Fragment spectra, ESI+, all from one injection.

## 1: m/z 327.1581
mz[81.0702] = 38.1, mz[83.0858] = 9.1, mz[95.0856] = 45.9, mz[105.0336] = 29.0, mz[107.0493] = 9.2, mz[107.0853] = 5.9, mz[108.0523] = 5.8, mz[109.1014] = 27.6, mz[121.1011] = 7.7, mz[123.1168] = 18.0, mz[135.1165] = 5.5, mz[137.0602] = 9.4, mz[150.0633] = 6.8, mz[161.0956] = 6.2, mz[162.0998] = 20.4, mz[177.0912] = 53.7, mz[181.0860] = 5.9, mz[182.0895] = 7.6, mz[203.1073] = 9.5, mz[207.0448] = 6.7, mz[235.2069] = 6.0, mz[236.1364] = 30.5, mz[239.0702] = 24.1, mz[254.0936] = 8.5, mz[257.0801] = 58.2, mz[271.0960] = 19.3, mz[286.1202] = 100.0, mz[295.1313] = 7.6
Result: Likely formula C20H22O4 ([M+H]+, ion C20H23O4+). This scan alone may not settle the call. Confidence 0.75. Retention 5.0 min.
Possible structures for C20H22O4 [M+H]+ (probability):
- Dehydrodieugenol, C=CCc1cc(OC)c(O)c(-c2cc(CC=C)cc(OC)c2O)c1 20%
- C=CCc1cc(-c2cccc(OC)c2O)c(O)c(OC)c1CC=C 5%
- none of these 75%
Assigned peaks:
- m/z 81.0702 C6H9+
- m/z 83.0858 C6H11+
- m/z 95.0856 C7H11+
- m/z 105.0336 C7H5O+
- m/z 107.0493 C7H7O+
- m/z 107.0853 C8H11+
- m/z 109.1014 C8H13+
- m/z 121.1011 C9H13+
- m/z 123.1168 C9H15+
- m/z 135.1165 C10H15+
- m/z 137.0602 C8H9O2+
- m/z 161.0956 C11H13O+
- m/z 177.0912 C11H13O2+
- m/z 181.0860 C10H13O3+
- m/z 203.1073 C13H15O2+
- m/z 239.0702 C15H11O3+ loss of C5H12O
- m/z 257.0801 C15H13O4+ loss of C5H10
- m/z 271.0960 C16H15O4+ loss of C4H8
- m/z 286.1202 C17H18O4+•

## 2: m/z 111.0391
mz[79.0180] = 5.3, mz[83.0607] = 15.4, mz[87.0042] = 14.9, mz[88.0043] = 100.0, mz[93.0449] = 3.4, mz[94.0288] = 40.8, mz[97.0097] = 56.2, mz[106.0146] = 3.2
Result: Unassigned. Retention 5.1 min.

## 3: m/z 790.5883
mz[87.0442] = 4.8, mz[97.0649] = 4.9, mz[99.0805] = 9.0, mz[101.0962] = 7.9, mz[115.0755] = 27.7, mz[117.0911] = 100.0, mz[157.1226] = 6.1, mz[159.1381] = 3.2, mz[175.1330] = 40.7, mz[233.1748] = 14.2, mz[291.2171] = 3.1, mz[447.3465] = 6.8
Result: Likely CC(O)COC(C)COC(C)COC(C)COC(C)COC(C)COC(C)COC(C)COC(C)COC(C)COC(C)COC(C)COC(C)CO (C39H80O14, [M+NH4]+). Class: Organooxygen compounds. Confidence 0.76. Retention 5.1 min.
Possible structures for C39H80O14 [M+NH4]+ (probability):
- CC(O)COC(C)COC(C)COC(C)COC(C)COC(C)COC(C)COC(C)COC(C)COC(C)COC(C)COC(C)COC(C)CO 76%
- none of these 24%
Assigned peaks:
- m/z 87.0442 C4H7O2+
- m/z 97.0649 C6H9O+
- m/z 99.0805 C6H11O+
- m/z 101.0962 C6H13O+
- m/z 115.0755 C6H11O2+
- m/z 117.0911 C6H13O2+
- m/z 157.1226 C9H17O2+
- m/z 175.1330 C9H19O3+
- m/z 233.1748 C12H25O4+

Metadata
Sample origin: Homo sapiens
Instrument: Q Exactive
Study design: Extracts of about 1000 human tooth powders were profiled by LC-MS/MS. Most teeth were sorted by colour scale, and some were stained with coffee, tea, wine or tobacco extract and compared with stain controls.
Clinical group: no disease reported
Material: tooth powder
Method: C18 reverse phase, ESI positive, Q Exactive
Extract: methanol-water (1:1)
Study: phase2 1000 teeth
Accession: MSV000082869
